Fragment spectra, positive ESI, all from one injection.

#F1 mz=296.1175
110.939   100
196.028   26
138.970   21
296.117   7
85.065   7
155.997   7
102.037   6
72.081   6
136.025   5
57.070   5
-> Low-mass fragments fit 85.065 C5H9O+, 72.081 C4H10N+. No formula scored well. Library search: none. RT = 4.8 min

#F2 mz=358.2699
86.096   100 "C5H12N+"
199.181   33 "C11H23N2O+"
134.096   14 "C9H12N+"
142.123   8 "C8H16NO+"
70.065   7 "C4H8N+"
84.080   5 "C5H10N+"
66.013   5
242.237   4
120.080   4
354.145   4
-> Ion C18H36N3O4+, likely [M+H]+ of C18H35N3O4; structure open. RT = 4.7 min.
Structure candidates for C18H35N3O4 [M+H]+, most likely first: Leu-leu-leu, CC(C)CC(N)C(=O)NC(CC(C)C)C(=O)NC(CC(C)C)C(=O)O, p=0.15; Ile-Ile-Ile, CCC(C)C(N)C(=O)NC(C(=O)NC(C(=O)O)C(C)CC)C(C)CC, p=0.04; none of these, p=0.81

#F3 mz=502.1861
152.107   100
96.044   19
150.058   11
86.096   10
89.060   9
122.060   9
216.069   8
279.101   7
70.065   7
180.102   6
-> Low-mass fragments fit 152.107 C9H14NO+, 122.060 C7H8NO+, 96.044 C5H6NO+, 89.060 C4H9O2+, 86.096 C5H12N+, 70.065 C4H8N+. Formula candidates: C21H32N3O9S+ 0.48. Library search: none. RT = 4.7 min

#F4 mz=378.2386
86.096   100 "C5H12N+"
120.081   46 "C8H10N+"
185.165   37 "C10H21N2O+"
72.081   35 "C4H10N+"
233.165   8 "C14H21N2O+"
219.150   7
166.086   6 "C9H12NO2+"
89.059   4
74.036   4
326.018   4
-> [M+H]+ of C20H31N3O4; a weak lead is Val-Ile-Phe, CCC(C)C(NC(=O)C(N)C(C)C)C(=O)NC(Cc1ccccc1)C(=O)O or something close to it. Class: Polypeptides. RT = 4.5 min.
Structure candidates for C20H31N3O4 [M+H]+, most likely first: Val-Leu-Phe, CC(C)CC(NC(=O)C(N)C(C)C)C(=O)NC(Cc1ccccc1)C(=O)O, p=0.19; Val-Ile-Phe, CCC(C)C(NC(=O)C(N)C(C)C)C(=O)NC(Cc1ccccc1)C(=O)O, p=0.08; none of these, p=0.73

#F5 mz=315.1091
159.092   100 "C10H11N2+"
184.087   73 "C11H10N3+"
258.088   33 "C13H12N3O3+ loss of C2H3NO"
315.108   24 "C15H15N4O4+ precursor"
138.838   7
283.082   7 "C14H11N4O3+ loss of CH4O"
70.065   6 "C4H8N+"
90.064   6
229.214   6
160.196   6
-> Ion C15H15N4O4+, likely [M+H]+ of C15H14N4O4; structure open. This scan alone may not settle the call. RT = 4.7 min

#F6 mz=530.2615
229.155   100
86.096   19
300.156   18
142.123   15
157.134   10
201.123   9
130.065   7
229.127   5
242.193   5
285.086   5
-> Low-mass fragments fit 157.134 C8H17N2O+, 142.123 C8H16NO+, 130.065 C9H8N+, 86.096 C5H12N+. Commonly read as 86.096 (leucine or isoleucine immonium), though other structures fit. Formula candidates: C26H36N5O7+ 0.10. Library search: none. RT = 4.6 min

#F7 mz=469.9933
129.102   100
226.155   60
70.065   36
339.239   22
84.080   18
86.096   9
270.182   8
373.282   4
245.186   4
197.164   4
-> Low-mass fragments fit 129.102 C6H13N2O+, 86.096 C5H12N+, 84.080 C5H10N+, 70.065 C4H8N+. Commonly read as 84.080 (lysine or pipecolate immonium), 70.065 (proline immonium), though other structures fit. No formula scored well. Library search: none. RT = 4.7 min

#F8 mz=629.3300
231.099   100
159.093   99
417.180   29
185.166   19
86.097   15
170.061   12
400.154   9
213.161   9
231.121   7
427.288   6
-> Best ion formula, uncertain: C31H45N6O8+. RT = 4.5 min

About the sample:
Source: Amycolatopsis japonicum
MS platform: Orbitrap ID-X
Preparation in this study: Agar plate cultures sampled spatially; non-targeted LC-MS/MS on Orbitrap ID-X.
Genotype: EDDS gene deletion mutant
Setting: agar plate
Study: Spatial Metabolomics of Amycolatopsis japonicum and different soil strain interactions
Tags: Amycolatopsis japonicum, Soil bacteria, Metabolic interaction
